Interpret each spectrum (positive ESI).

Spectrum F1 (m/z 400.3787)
strong (>30%): 311.2943 [C20H39O2+]
medium (5-30%): 312.2966 400.3773 [C24H50NO3+ precursor]
weak (<5%): 313.2962
Interpretation: [M]+ of C24H50NO3; a weak lead is 2-hydroxyethyl-dimethyl-(2-octadecanoyloxyethyl)azanium, CCCCCCCCCCCCCCCCCC(=O)OCC[N+](C)(C)CCO or something close to it. Elutes at 9.2 min.
Possible structures for C24H50NO3 [M]+ (probability): 59% 2-hydroxyethyl-dimethyl-(2-octadecanoyloxyethyl)azanium, CCCCCCCCCCCCCCCCCC(=O)OCC[N+](C)(C)CCO; 41% other

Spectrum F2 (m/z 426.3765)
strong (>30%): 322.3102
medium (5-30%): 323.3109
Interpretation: Best ion formula, uncertain: C25H49N2O3+. The selected precursor is its M+1 isotope peak. Elutes at 8.1 min.

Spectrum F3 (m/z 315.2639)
strong (>30%): 212.2011 [C13H26NO+]
medium (5-30%): 155.1429 [C10H19O+] 213.2039
Interpretation: [M+H]+ of C17H34N2O3; best candidate, uncertain: 2-[3-(decanoylamino)propyl-dimethylazaniumyl]acetate, CCCCCCCCCC(=O)NCCC[N+](C)(C)CC(=O)[O-]. Elutes at 5.5 min.
Possible structures for C17H34N2O3 [M+H]+ (probability): 54% 2-[3-(decanoylamino)propyl-dimethylazaniumyl]acetate, CCCCCCCCCC(=O)NCCC[N+](C)(C)CC(=O)[O-]; 46% other

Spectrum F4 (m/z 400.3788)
strong (>30%): 150.1123 [C6H16NO3+] 296.2946 [C19H38NO+] 400.3778 [C24H50NO3+ precursor]
medium (5-30%): 114.0914 [C6H12NO+] 132.1015 [C6H14NO2+] 297.2975 324.3290 [C21H42NO+] 338.3452 [C22H44NO+] 356.3526 [C22H46NO2+]
weak (<5%): 357.3596
Interpretation: Best ion formula, uncertain: C24H50NO3+. Elutes at 8.0 min.
Possible structures for C24H50NO3 [M]+ (probability): 16% tris(2-hydroxyethyl)-[(Z)-octadec-9-enyl]azanium, CCCCCCCCC=CCCCCCCCC[N+](CCO)(CCO)CCO; 84% other

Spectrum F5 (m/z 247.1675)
strong (>30%): 124.0872 [C6H10N3+] 148.0869 [C8H10N3+]
medium (5-30%): 107.0607 [C6H7N2+] 125.0890 149.0889 165.1131 [C8H13N4+]
weak (<5%): 189.1146 [C10H13N4+]
Interpretation: Best ion formula, uncertain: C12H19N6+. Elutes at 14.3 min.

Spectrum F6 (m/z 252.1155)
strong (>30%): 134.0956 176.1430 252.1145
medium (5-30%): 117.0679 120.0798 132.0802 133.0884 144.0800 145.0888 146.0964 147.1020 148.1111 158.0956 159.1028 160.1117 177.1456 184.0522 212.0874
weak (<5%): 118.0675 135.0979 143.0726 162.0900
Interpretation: Losses from the precursor: C5H8 to 184.0522. Formula candidates: C12H18N3OS+ 0.33; C14H19ClNO+ 0.14. Elutes at 14.2 min.

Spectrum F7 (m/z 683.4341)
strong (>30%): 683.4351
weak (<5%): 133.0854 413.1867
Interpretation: Likely Dereplicator Identification - 26-deoxylaidlomycin, CCC(=O)OC(C(C)C(=O)O)C(C)C1OC2(CCC(C)(C3CCC(C)(C4OC(C5OC(C)(O)C(C)CC5C)CC4C)O3)O2)CC(O)C1C (C37H62O11, [M+H]+). A better scan would help confirm this. Elutes at 8.4 min.
Possible structures for C37H62O11 [M+H]+ (probability): 75% Dereplicator Identification - 26-deoxylaidlomycin, CCC(=O)OC(C(C)C(=O)O)C(C)C1OC2(CCC(C)(C3CCC(C)(C4OC(C5OC(C)(O)C(C)CC5C)CC4C)O3)O2)CC(O)C1C; 25% other

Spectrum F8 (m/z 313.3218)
strong (>30%): 268.2639 [C17H34NO+]
medium (5-30%): 269.2664 313.3227 [C19H41N2O+ precursor]
weak (<5%): 211.2117
Interpretation: [M+H]+ of C19H40N2O; probably N-[3-(dimethylamino)propyl]tetradecanamide, CCCCCCCCCCCCCC(=O)NCCCN(C)C or a near isomer. Elutes at 7.1 min.
Possible structures for C19H40N2O [M+H]+ (probability): 81% N-[3-(dimethylamino)propyl]tetradecanamide, CCCCCCCCCCCCCC(=O)NCCCN(C)C; 19% other

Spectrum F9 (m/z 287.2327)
strong (>30%): 184.1694 [C11H22NO+ from *CCCNC(=O)CCCCCCC]
medium (5-30%): 127.1116 [C8H15O+ from *C(=O)CCCCCCC] 185.1738
Interpretation: Likely carboxymethyl-dimethyl-[3-(octanoylamino)propyl]azanium, CCCCCCCC(=O)NCCC[N+](C)(C)CC(=O)[O-] (C15H30N2O3, [M+H]+). Elutes at 4.6 min.
Possible structures for C15H30N2O3 [M+H]+ (probability): 82% carboxymethyl-dimethyl-[3-(octanoylamino)propyl]azanium, CCCCCCCC(=O)NCCC[N+](C)(C)CC(=O)[O-]; 18% other

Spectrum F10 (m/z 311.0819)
strong (>30%): 108.0442 [C6H6NO+] 156.0112 [C6H6NO2S+ from *S(=O)(=O)c1ccc(N)cc1] 156.0769 [C6H10N3O2+ from *Nc1cc(OC)nc(OC)n1]
medium (5-30%): 92.0488 [C6H6N+ from *c1ccc(N)cc1] 127.0495 [C5H7N2O2+] 154.0603 [C6H8N3O2+ from *Nc1cc(OC)nc(OC)n1] 155.0692 [C8H11O3+] 157.0788 173.0588 218.0229 [C6H8N3O4S+ from *S(=O)(=O)Nc1cc(OC)nc(OC)n1] 230.0801 245.1035 [C12H13N4O2+] 311.0812 [C12H15N4O4S+ precursor]
weak (<5%): 141.0530
Interpretation: Likely Sulfadimethoxine, COc1cc(NS(=O)(=O)c2ccc(N)cc2)nc(OC)n1 (C12H14N4O4S, [M+H]+). Class: Benzene and substituted derivatives. Elutes at 4.8 min.
Possible structures for C12H14N4O4S [M+H]+ (probability): 78% Sulfadimethoxine, COc1cc(NS(=O)(=O)c2ccc(N)cc2)nc(OC)n1; 9% sulphamoprine, COc1cc(OC)nc(NS(=O)(=O)c2ccc(N)cc2)n1; 5% Sulfadoxine, COc1ncnc(NS(=O)(=O)c2ccc(N)cc2)c1OC; 8% other

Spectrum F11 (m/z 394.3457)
strong (>30%): 394.3456 [C28H44N+ precursor]
medium (5-30%): 134.0974 [C9H12N+] 322.2562 [C23H32N+] 323.2554
weak (<5%): 135.0995 190.1601 [C13H20N+] 251.1606
Interpretation: [M+H]+ of C28H43N; best candidate, uncertain: DODPA, CC(C)(C)CC(C)(C)c1ccc(Nc2ccc(C(C)(C)CC(C)(C)C)cc2)cc1. Elutes at 12.0 min.
Possible structures for C28H43N [M+H]+ (probability): 68% DODPA, CC(C)(C)CC(C)(C)c1ccc(Nc2ccc(C(C)(C)CC(C)(C)C)cc2)cc1; 12% CCCCCC(C)(C)c1ccc(Nc2ccc(C(C)(C)CCCCC)cc2)cc1; 4% CCC(C)(C)C(C)(C)c1ccc(Nc2ccc(C(C)(C)C(C)(C)CC)cc2)cc1; 16% other

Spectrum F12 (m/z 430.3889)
strong (>30%): 311.2947 [C20H39O2+]
medium (5-30%): 312.2971 430.3901 [C25H52NO4+ precursor]
weak (<5%): 313.3023
Interpretation: [M]+ of C25H52NO4; a weak lead is bis(2-hydroxyethyl)-methyl-(2-octadecanoyloxyethyl)azanium, CCCCCCCCCCCCCCCCCC(=O)OCC[N+](C)(CCO)CCO or something close to it. Elutes at 8.9 min.
Possible structures (probability): 62% bis(2-hydroxyethyl)-methyl-(2-octadecanoyloxyethyl)azanium, CCCCCCCCCCCCCCCCCC(=O)OCC[N+](C)(CCO)CCO as [M]+; 4% 2-(2-prop-2-enoxyethoxy)ethyl octadecanoate, C=CCOCCOCCOC(=O)CCCCCCCCCCCCCCCCC as [M+NH4]+; 3% 2-[2-[2-(methylamino)ethoxy]ethoxy]ethyl octadecanoate, CCCCCCCCCCCCCCCCCC(=O)OCCOCCOCCNC as [M+H]+; 31% other

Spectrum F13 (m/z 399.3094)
strong (>30%): 311.2951 [C20H39O2+] 399.3091 [C21H44NaO5+ precursor]
medium (5-30%): 312.2972
Interpretation: [M+Na]+ of C21H44O5; a weak lead is 2-[2-[2-(2-tridecan-7-yloxyethoxy)ethoxy]ethoxy]ethanol, CCCCCCC(CCCCCC)OCCOCCOCCOCCO or something close to it. Another ion of the same compound would help confirm this. Elutes at 9.2 min.

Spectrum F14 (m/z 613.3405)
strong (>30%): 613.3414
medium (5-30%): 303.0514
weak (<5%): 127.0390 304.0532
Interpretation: Ion formula C26H54NaO14+; adduct and structure open. Another ion of the same compound would help confirm this. Elutes at 4.1 min.

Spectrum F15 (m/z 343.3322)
strong (>30%): 282.2798 [C18H36NO+]
medium (5-30%): 255.2319 [C16H31O2+] 256.2390 283.2819 326.3040 [C20H40NO2+] 327.3102
Interpretation: C20H43N2O2+; most likely C20H42N2O2 as [M+H]+. No structure assigned. Elutes at 7.6 min.
Possible structures for C20H42N2O2 [M+H]+ (probability): 30% N-[2-(2-hydroxyethylamino)ethyl]hexadecanamide, CCCCCCCCCCCCCCCC(=O)NCCNCCO; 9% CCCCCCCCCCCCCCCC(=O)N(CCN)CCO (in silico); 61% other

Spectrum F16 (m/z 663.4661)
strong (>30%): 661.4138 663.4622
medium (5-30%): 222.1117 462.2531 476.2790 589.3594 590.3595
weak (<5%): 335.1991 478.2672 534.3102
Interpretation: Best ion formula, uncertain: C33H68NaO11+. Another ion of the same compound would help confirm this. Elutes at 9.2 min.

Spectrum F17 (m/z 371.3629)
strong (>30%): 310.3101 [C20H40NO+]
medium (5-30%): 311.3140 354.3363 [C22H44NO2+] 355.3365
weak (<5%): 283.2628 [C18H35O2+]
Interpretation: C22H47N2O2+; most likely C22H46N2O2 as [M+H]+. No structure assigned. Elutes at 8.3 min.
Possible structures for C22H46N2O2 [M+H]+ (probability): 30% N-[2-(2-hydroxyethylamino)ethyl]octadecanamide, CCCCCCCCCCCCCCCCCC(=O)NCCNCCO; 3% N-(2-aminoethyl)-N-(2-hydroxyethyl)octadecanamide, CCCCCCCCCCCCCCCCCC(=O)N(CCN)CCO; 67% other

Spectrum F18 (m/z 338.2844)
strong (>30%): 338.2834 [C24H36N+ precursor]
medium (5-30%): 134.0962 [C9H12N+] 135.0997 266.1902 [C19H24N+ from *C(C)(C)c1ccc(Nc2ccc(C(C)(C)C)cc2)cc1] 267.1955
weak (<5%): 268.2006 299.1846
Interpretation: Likely CC(C)(C)CC(C)(C)c1ccc(Nc2ccc(C(C)(C)C)cc2)cc1 (C24H35N, [M+H]+). Elutes at 11.1 min.
Possible structures for C24H35N [M+H]+ (probability): 75% CC(C)(C)CC(C)(C)c1ccc(Nc2ccc(C(C)(C)C)cc2)cc1; 25% other

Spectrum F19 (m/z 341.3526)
strong (>30%): 296.2950 [C19H38NO+]
medium (5-30%): 297.2957 341.3563 [C21H45N2O+ precursor]
weak (<5%): 298.3003
Interpretation: [M+H]+ of C21H44N2O; probably N-[3-(dimethylamino)propyl]hexadecanamide, CCCCCCCCCCCCCCCC(=O)NCCCN(C)C or a near isomer. Elutes at 7.9 min.
Possible structures for C21H44N2O [M+H]+ (probability): 74% N-[3-(dimethylamino)propyl]hexadecanamide, CCCCCCCCCCCCCCCC(=O)NCCCN(C)C; 26% other

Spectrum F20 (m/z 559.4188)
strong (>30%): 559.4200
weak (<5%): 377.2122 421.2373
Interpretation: Best ion formula, uncertain: C29H60NaO8+. A better scan would help confirm this. Elutes at 10.1 min.

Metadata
Source given for the study: Homo sapiens
MS platform: maXis
Preparation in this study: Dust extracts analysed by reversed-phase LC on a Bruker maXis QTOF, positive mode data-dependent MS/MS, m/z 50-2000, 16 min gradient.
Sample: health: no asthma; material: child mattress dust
Data set: Mattress Dust
